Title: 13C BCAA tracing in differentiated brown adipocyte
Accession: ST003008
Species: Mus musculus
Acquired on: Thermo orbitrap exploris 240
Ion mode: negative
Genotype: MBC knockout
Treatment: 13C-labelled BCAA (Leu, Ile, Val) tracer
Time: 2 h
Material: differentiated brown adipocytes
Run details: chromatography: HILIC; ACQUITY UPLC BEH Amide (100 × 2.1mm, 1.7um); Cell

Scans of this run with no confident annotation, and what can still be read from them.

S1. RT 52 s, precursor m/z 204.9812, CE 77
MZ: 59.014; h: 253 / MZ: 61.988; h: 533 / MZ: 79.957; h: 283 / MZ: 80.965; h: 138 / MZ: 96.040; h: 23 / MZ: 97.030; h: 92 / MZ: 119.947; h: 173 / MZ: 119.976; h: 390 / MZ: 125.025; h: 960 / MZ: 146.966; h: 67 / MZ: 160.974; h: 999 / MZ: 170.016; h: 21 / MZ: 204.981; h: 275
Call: Composition C6H5O6S-; not identified further. The spectrum may be mixed.

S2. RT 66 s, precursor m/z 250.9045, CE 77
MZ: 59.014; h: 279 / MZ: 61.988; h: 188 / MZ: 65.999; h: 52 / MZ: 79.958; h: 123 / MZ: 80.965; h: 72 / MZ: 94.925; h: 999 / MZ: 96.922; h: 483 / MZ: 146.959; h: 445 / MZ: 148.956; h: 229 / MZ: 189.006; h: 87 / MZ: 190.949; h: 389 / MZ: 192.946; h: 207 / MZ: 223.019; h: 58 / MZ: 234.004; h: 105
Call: Likely inorganic or metal-containing ion.

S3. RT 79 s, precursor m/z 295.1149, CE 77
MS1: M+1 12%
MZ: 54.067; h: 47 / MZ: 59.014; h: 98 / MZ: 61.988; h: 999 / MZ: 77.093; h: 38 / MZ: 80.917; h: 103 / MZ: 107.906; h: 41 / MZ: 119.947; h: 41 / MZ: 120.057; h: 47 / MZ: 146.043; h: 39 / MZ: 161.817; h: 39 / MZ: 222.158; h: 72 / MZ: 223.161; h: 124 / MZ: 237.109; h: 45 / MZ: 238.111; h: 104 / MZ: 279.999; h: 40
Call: Tentative formulas, best first: C10H19N2O8- (35% of fragment height). Low-mass fragments fit 59.014 C2H3O2-.
